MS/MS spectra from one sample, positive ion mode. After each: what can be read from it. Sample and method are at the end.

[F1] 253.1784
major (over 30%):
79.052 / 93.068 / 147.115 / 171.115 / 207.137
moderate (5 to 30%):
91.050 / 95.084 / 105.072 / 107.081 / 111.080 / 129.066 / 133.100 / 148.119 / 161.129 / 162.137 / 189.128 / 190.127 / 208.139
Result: C15H25O3+; most likely C15H24O3 as [M+H]+. No structure assigned. A better scan would help confirm this. Confidence 0.71. Elutes at 7.1 min.
Peak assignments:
95.084 C7H11+
111.080 C7H11O+
133.100 C10H13+
147.115 C11H15+
171.115 C13H15+
189.128 C13H17O+
207.137 C13H19O2+

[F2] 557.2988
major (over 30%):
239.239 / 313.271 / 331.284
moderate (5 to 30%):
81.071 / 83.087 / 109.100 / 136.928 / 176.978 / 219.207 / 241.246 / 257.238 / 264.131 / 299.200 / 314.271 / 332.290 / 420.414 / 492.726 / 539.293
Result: A weak lead: SQMG 16:0, C25H48O11S, [M+H]+. Confidence 0.58. Elutes at 7.1 min.
Peak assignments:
81.071 C6H9+
109.100 C8H13+
299.200 C20H27O2+
313.271 C19H37O3+
331.284 C19H39O4+

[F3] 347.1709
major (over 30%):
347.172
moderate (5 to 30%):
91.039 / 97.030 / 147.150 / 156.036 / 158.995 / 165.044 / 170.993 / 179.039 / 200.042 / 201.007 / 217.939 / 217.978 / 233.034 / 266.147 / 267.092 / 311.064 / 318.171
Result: Unknown. Elutes at 6.9 min.

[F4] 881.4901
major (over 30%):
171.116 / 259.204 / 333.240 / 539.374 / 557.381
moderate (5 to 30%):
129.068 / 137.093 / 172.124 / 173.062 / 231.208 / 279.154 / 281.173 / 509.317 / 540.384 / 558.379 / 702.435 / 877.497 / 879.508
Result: Precursor loses C12H20O10 to 557.381. Elutes at 7.0 min.

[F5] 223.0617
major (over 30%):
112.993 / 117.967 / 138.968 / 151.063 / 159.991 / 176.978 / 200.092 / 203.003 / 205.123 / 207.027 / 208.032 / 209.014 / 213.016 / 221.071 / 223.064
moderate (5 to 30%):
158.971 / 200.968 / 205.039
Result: Reads as siloxane background ion. A better scan would help confirm this. Confidence 0.92. Elutes at 6.6 min.

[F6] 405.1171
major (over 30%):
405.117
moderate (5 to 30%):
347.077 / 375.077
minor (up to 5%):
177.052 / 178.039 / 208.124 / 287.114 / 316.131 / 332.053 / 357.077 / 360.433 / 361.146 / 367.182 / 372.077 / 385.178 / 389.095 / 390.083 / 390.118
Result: Tentative composition C20H21O9+. Elutes at 6.0 min.

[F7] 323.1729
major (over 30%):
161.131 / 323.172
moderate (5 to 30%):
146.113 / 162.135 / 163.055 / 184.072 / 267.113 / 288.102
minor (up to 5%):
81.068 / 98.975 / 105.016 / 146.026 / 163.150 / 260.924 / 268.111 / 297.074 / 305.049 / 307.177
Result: C20H23N2O2+; most likely C20H22N2O2 as [M+H]+. No structure assigned. A better scan would help confirm this. Confidence 0.75. Elutes at 6.7 min.
Peak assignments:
161.131 C12H17+
267.113 C16H15N2O2+
323.172 C20H23N2O2+ precursor
Candidates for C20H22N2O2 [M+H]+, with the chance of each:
4-[2-(4-tert-butylphenyl)ethoxy]-1H-quinazolin-2-one, CC(C)(C)c1ccc(CCOc2nc(=O)[nH]c3ccccc23)cc1 0.16
N-[2-(4-tert-butylphenyl)ethyl]-2-cyano-4-hydroxybenzamide, CC(C)(C)c1ccc(CCNC(=O)c2ccc(O)cc2C#N)cc1 0.04
something else 0.80

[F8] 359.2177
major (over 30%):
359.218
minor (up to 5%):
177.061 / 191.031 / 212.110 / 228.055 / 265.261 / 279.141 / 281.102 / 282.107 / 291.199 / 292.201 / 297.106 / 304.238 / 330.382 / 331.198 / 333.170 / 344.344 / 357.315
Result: Tentative composition C20H32NaO4+. A better scan would help confirm this. Elutes at 7.2 min.

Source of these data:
Organism: Citrus sinensis
Mass spectrometer: maXis 4G
Study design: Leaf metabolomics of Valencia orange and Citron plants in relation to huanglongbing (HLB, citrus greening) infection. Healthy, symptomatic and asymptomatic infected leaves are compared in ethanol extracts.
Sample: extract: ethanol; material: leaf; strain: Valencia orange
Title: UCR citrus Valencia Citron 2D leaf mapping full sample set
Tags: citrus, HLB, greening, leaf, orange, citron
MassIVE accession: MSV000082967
